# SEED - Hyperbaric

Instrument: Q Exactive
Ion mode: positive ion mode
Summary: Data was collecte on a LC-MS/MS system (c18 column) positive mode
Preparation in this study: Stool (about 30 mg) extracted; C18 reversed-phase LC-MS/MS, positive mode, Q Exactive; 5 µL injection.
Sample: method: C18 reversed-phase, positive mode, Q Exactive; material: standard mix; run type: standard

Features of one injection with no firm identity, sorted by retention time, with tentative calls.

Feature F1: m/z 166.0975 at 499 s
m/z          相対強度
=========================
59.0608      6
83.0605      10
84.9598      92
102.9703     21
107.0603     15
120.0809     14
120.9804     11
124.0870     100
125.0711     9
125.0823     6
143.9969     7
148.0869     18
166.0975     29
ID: Tentative composition C8H12N3O+.

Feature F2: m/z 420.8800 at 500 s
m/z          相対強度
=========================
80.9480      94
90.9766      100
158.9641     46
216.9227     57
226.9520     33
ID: Likely inorganic or metal-containing ion. (p = 0.80)

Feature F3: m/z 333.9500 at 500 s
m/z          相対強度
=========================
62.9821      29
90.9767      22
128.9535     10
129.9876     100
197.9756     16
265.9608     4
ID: Likely inorganic or metal-containing ion. (p = 0.80)

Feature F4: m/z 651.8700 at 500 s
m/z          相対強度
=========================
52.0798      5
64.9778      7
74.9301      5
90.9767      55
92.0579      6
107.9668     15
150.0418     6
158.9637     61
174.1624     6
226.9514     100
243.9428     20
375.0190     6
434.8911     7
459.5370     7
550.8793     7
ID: Likely inorganic or metal-containing ion. (p = 0.80)

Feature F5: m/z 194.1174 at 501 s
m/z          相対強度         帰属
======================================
58.0656      15           C3H8N+
107.0489     2            C7H7O+ (loss of C4H9NO)
135.0440     54           C8H7O2+ (loss of C3H9N)
194.1176     100          C11H16NO2+ (precursor)
ID: Tentatively (4-carboxyphenyl)methyl-trimethylazanium, C[N+](C)(C)Cc1ccc(C(=O)O)cc1 (C11H16NO2, [M]+). (p = 0.58).
Chance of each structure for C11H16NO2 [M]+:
(4-carboxyphenyl)methyl-trimethylazanium, C[N+](C)(C)Cc1ccc(C(=O)O)cc1, p=0.58
(3-carboxyphenyl)methyl-trimethylazanium, C[N+](C)(C)Cc1cccc(C(=O)O)c1, p=0.06
other, p=0.36

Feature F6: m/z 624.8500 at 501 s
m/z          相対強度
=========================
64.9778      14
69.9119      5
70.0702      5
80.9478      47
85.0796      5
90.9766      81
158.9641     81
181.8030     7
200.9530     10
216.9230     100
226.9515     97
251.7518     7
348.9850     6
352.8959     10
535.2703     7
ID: Likely inorganic or metal-containing ion. (p = 0.80)

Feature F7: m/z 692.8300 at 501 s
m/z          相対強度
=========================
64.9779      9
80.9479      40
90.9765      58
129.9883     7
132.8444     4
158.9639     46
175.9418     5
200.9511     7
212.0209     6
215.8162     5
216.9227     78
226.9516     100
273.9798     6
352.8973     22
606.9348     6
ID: Likely inorganic or metal-containing ion. (p = 0.80)

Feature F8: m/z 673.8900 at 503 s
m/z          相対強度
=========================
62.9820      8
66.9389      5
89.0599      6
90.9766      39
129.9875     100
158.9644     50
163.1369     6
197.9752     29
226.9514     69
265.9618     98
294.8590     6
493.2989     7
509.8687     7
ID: Likely inorganic or metal-containing ion. (p = 0.80)

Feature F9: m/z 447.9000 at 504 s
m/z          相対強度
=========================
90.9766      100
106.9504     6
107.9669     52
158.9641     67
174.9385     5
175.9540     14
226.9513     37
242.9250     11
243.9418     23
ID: Likely inorganic or metal-containing ion. (p = 0.80)

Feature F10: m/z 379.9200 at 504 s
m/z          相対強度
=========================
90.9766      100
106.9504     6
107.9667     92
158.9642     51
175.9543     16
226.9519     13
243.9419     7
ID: Likely inorganic or metal-containing ion. (p = 0.80)

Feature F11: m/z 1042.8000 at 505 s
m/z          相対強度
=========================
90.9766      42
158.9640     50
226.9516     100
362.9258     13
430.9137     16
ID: Reads as salt cluster ion (C15H11O26F6Na14+). (p = 0.90)

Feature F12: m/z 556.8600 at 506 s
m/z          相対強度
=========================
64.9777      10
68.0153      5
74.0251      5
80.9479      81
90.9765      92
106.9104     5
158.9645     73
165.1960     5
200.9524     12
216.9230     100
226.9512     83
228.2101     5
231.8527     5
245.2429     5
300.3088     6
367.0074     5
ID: Likely inorganic or metal-containing ion. (p = 0.80)

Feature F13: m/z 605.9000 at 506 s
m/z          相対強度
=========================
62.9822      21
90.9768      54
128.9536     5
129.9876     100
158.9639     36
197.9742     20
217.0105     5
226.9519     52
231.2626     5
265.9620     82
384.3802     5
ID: Likely inorganic or metal-containing ion. (p = 0.80)

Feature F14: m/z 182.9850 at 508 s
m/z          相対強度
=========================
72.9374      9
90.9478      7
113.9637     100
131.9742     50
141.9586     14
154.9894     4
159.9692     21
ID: Likely inorganic or metal-containing ion. (p = 0.80)

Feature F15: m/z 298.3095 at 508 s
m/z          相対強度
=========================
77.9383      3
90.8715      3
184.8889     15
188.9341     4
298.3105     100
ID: The ion is C19H40NO+.

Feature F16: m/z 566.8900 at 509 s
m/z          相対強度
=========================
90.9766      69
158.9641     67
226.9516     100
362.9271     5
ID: Likely inorganic or metal-containing ion. (p = 0.80)
